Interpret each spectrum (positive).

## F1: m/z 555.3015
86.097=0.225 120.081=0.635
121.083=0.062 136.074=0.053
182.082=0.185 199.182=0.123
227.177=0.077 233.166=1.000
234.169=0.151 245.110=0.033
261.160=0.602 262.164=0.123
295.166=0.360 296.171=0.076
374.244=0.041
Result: Small ions: 120.081 C8H10N+, 86.097 C5H12N+. Possible markers: 120.081 (phenylalanine immonium), 86.097 (leucine or isoleucine immonium). Retention 264 s.

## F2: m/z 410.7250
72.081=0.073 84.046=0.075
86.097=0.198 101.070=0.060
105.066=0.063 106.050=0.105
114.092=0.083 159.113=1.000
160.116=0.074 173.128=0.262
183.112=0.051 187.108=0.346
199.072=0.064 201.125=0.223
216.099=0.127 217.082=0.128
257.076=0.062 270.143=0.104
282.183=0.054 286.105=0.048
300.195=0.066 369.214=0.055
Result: Small ions: 159.113 C7H15N2O2+, 114.092 C6H12NO+, 106.050 C3H8NO3+, 105.066 C3H9N2O2+, 86.097 C5H12N+, 72.081 C4H10N+. Possible markers: 86.097 (leucine or isoleucine immonium). Retention 221 s.

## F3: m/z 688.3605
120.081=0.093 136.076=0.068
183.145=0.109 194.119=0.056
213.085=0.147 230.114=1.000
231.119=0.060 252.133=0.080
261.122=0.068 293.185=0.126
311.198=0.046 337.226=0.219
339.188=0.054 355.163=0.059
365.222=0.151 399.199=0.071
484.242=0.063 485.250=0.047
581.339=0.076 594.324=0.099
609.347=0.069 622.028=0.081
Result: Small ions: 136.076 C8H10NO+, 120.081 C8H10N+. Retention 267 s.

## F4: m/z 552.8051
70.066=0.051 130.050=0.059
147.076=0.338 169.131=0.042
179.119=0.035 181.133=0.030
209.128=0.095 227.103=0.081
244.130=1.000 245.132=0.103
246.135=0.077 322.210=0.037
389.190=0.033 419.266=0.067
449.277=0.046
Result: Small ions: 147.076 C5H11N2O3+, 130.050 C5H8NO3+, 70.066 C4H8N+. Retention 200 s.

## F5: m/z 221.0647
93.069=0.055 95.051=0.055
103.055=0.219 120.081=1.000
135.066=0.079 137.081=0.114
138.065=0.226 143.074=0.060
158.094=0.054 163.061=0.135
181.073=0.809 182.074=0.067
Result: Small ions: 103.055 C8H7+. Retention 41 s.

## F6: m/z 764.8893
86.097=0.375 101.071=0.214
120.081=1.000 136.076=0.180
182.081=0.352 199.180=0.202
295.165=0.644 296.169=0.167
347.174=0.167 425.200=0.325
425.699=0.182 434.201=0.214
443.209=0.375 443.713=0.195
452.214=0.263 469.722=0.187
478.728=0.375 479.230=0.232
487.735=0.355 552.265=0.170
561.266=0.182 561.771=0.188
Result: Small ions: 136.076 C8H10NO+, 120.081 C8H10N+, 101.071 C4H9N2O+, 86.097 C5H12N+. Possible markers: 136.076 (tyrosine immonium), 120.081 (phenylalanine immonium), 86.097 (leucine or isoleucine immonium). Retention 285 s.

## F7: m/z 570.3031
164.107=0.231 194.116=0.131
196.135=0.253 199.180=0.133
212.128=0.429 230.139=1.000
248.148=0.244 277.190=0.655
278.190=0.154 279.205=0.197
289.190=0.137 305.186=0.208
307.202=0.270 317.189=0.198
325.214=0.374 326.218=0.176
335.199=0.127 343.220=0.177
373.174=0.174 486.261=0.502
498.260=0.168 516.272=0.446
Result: Neutral losses: 3 H2O to 516.272. Small ions: 164.107 C10H14NO+. Retention 214 s.

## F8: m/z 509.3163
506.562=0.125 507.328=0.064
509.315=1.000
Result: Best ion formula, uncertain: C30H47NaO3P+. This ion alone may not settle the call. Retention 601 s.

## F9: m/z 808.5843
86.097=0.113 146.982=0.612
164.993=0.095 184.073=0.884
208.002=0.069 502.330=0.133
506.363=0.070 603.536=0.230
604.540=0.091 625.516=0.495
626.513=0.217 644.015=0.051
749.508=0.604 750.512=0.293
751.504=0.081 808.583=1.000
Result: Best ion formula, uncertain: C44H84NNaO8P+. This ion alone may not settle the call. Retention 475 s.
Assigned peaks: 86.097 C5H12N+; 146.982 C2H5NaO4P+; 164.993 C2H7NaO5P+; 506.363 C26H53NO6P+; 749.508 C41H75NaO8P+ (C3H9N lost); 808.583 precursor

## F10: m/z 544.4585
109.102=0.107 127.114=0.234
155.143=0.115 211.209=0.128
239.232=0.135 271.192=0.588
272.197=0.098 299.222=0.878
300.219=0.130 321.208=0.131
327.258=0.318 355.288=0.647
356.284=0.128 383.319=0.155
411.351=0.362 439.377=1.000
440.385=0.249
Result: Ion formula C31H62NO6+; adduct and structure open. This ion alone may not settle the call. Retention 676 s.

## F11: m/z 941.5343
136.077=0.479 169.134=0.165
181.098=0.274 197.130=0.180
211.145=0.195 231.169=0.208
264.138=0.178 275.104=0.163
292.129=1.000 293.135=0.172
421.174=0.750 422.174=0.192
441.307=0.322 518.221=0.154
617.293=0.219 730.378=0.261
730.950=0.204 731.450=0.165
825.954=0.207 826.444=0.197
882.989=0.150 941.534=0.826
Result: Small ions: 169.134 C9H17N2O+, 136.077 C8H10NO+. Possible markers: 136.077 (tyrosine immonium). Retention 294 s.

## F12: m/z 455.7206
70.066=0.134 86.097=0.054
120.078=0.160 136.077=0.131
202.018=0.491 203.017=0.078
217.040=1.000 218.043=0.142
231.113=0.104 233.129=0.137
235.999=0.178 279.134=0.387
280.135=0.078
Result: Small ions: 136.077 C8H10NO+, 86.097 C5H12N+, 70.066 C4H8N+. Retention 291 s.

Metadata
Source given for the study: food metagenome
Acquired on: maXis
Setting: solid material, frozen
Food category: food_source_complex
Extract: ethanol-water (19:1)
Method: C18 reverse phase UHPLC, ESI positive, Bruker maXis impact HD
Material: Cake_or_cupcake_chocolate_devils_food_or_fudge_with_icing_or_filling
Study: GFOP - Food - Beverage - Data set 1
Repository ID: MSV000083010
